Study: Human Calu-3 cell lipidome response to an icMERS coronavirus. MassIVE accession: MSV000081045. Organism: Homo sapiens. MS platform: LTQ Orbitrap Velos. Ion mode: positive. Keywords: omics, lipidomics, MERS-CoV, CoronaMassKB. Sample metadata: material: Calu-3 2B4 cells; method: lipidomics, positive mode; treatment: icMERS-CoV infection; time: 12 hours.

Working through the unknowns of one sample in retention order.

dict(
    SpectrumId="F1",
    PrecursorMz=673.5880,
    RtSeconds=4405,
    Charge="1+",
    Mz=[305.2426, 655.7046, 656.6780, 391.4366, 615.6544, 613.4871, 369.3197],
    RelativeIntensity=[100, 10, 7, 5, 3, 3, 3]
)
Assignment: Ion formula C45H78NaO2+; adduct and structure open. A better scan would help confirm this.

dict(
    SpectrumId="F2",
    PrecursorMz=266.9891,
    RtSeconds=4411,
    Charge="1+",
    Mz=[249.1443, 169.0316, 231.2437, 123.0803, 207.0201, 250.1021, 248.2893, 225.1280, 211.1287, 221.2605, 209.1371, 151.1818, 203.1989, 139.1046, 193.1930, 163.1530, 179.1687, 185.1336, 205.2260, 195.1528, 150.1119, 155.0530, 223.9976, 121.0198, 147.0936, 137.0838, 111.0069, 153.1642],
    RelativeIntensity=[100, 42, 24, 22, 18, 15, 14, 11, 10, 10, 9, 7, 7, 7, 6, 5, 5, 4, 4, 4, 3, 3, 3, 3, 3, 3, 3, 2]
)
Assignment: Reads as inorganic or metal-containing ion. A better scan would help confirm this.

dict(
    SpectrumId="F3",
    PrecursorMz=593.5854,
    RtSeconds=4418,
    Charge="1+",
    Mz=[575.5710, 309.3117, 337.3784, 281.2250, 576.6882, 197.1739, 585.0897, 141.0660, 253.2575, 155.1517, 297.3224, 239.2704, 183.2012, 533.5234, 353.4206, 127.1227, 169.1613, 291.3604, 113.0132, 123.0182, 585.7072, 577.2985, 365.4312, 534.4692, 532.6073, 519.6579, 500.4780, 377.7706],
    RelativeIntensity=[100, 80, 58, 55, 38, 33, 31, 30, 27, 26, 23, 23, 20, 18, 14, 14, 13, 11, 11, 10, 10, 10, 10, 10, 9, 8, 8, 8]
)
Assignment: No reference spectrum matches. No confident formula. Low-mass fragments fit 141.0660 C6H9N2O2+, 127.1227 C7H15N2+.

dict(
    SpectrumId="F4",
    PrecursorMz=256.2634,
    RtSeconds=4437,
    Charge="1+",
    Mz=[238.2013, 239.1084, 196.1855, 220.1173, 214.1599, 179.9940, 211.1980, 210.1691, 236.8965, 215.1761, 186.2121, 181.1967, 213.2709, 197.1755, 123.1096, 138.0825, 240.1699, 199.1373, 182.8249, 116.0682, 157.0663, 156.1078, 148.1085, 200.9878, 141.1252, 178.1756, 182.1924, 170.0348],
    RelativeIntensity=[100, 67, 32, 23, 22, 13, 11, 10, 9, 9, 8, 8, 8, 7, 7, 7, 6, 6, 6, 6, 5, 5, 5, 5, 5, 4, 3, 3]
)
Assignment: Ion formula probably C16H34NO+.

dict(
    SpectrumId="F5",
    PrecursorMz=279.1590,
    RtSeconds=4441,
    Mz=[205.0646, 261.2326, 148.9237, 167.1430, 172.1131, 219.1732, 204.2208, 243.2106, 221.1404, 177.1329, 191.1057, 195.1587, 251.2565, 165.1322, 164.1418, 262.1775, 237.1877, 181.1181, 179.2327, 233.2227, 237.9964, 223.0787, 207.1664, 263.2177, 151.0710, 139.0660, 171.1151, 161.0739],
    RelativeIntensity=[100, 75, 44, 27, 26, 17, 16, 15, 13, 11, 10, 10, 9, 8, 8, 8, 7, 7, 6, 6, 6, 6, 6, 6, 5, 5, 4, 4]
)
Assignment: Ion formula probably C16H23O4+. Much of the strong signal is not assigned to this ion.

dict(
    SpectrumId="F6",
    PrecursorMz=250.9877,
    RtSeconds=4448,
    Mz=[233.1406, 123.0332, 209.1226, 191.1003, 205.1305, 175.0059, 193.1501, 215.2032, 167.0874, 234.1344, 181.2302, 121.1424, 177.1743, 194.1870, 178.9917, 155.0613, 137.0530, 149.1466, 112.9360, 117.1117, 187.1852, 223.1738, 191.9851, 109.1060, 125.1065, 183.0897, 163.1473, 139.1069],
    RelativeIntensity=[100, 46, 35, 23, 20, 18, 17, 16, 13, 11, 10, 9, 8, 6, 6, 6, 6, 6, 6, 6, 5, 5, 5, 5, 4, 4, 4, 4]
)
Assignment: Reads as inorganic or metal-containing ion. A better scan would help confirm this.

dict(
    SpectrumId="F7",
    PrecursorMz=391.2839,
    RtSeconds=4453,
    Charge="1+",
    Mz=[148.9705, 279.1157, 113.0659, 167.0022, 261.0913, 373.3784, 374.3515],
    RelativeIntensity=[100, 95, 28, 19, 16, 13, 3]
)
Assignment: Ion formula probably C24H39O4+. A better scan would help confirm this. Much of the strong signal is not assigned to this ion.

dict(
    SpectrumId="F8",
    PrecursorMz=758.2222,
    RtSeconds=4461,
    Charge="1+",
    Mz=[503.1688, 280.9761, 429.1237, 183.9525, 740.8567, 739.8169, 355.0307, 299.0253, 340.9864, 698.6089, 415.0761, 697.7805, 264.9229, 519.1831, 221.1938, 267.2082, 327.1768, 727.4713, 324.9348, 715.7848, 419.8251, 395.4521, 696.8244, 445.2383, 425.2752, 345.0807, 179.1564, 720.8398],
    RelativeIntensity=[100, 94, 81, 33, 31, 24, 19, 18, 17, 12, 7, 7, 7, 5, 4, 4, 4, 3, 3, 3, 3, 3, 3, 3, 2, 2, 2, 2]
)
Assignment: Reads as siloxane background ion. A better scan would help confirm this.
